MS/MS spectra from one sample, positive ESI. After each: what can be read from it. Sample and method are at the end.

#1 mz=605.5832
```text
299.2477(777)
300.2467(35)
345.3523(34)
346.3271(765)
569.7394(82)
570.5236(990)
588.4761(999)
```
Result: Likely inorganic or metal-containing ion. This scan alone may not settle the call. Eluted at 22.6 min.

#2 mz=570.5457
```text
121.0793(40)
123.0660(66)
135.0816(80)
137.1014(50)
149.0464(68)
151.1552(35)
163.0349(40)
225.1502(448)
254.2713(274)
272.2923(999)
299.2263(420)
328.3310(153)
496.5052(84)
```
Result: Best ion formula, uncertain: C35H72NO4+. This scan alone may not settle the call. Eluted at 22.6 min.

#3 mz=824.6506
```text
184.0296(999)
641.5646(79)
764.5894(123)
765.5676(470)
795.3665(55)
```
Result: Ion formula C48H91NO7P+; adduct and structure open. Class: Glycerophospholipids. This scan alone may not settle the call. Eluted at 22.6 min.

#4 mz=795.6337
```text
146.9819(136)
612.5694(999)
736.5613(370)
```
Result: C44H89N2NaO6P+; most likely C44H89N2O6P as [M+Na]+. No structure assigned. Class: Sphingolipids. Eluted at 22.7 min.
Peaks:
  736.5613 = C41H80NNaO6P+ (C3H9N lost)
  146.9819 = C2H5NaO4P+

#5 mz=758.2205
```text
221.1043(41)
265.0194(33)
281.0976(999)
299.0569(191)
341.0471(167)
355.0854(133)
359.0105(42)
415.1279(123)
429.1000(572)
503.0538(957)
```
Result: Likely siloxane background ion. This scan alone may not settle the call. Eluted at 22.7 min.

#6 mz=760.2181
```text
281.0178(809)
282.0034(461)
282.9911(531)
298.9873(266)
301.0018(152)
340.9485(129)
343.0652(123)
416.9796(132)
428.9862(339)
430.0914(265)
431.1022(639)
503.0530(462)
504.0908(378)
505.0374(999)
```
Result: Likely siloxane background ion. This scan alone may not settle the call. Eluted at 22.7 min.

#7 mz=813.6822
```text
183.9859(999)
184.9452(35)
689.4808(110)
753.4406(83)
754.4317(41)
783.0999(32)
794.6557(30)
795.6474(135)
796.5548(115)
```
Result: Ion formula C47H94N2O6P+; adduct and structure open. This scan alone may not settle the call. Eluted at 22.8 min.

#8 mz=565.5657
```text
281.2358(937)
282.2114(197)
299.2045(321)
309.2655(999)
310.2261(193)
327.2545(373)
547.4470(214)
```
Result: [M+H]+ of C36H72N2O2; a weak lead is N-[2-(hexadecanoylamino)ethyl]octadecanamide, CCCCCCCCCCCCCCCCCC(=O)NCCNC(=O)CCCCCCCCCCCCCCC or something close to it. This scan alone may not settle the call. Eluted at 22.8 min.
Possible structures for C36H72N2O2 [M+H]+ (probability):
  N-[2-(hexadecanoylamino)ethyl]octadecanamide, CCCCCCCCCCCCCCCCCC(=O)NCCNC(=O)CCCCCCCCCCCCCCC (0.69)
  other (0.31)

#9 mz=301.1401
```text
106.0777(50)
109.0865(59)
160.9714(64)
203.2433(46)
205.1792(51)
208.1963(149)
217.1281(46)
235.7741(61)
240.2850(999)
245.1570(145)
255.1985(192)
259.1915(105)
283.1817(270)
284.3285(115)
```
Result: Best ion formula, uncertain: C16H22NaO4+. This scan alone may not settle the call. Much of the strong signal is not assigned to this ion. Eluted at 22.8 min.

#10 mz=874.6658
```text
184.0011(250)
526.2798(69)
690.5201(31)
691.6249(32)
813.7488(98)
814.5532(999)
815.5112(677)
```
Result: Best ion formula, uncertain: C52H93NO7P+. This scan alone may not settle the call. Much of the strong signal is not assigned to this ion. Eluted at 22.9 min.

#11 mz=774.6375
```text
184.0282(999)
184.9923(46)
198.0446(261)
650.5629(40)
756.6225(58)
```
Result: Best ion formula, uncertain: C44H89NO7P+. This scan alone may not settle the call. Eluted at 22.9 min.
Peaks:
  198.0446 = C9H11O3P+•
  184.0282 = C8H9O3P+•

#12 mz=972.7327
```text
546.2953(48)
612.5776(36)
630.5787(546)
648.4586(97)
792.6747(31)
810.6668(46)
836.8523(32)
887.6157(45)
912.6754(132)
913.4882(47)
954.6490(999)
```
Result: Ion formula C54H102NO13+; adduct and structure open. This scan alone may not settle the call. Much of the strong signal is not assigned to this ion. Eluted at 23.0 min.

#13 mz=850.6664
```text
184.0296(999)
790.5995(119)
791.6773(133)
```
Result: Best ion formula, uncertain: C50H93NO7P+. This scan alone may not settle the call. Eluted at 23.0 min.

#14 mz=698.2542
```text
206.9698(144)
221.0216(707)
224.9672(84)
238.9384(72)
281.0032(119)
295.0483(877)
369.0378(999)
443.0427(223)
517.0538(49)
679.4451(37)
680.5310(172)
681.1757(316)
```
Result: Likely siloxane background ion. This scan alone may not settle the call. Eluted at 23.0 min.

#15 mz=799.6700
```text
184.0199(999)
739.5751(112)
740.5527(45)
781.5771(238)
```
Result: Best ion formula, uncertain: C46H92N2O6P+. This scan alone may not settle the call. Eluted at 23.1 min.

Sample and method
MS platform: LTQ Velos ETD
Study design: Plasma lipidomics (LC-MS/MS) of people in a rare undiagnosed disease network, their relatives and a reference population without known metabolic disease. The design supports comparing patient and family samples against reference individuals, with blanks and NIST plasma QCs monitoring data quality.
Method: LC-MS/MS lipidomics positive mode
Run type: pooled QC
Project: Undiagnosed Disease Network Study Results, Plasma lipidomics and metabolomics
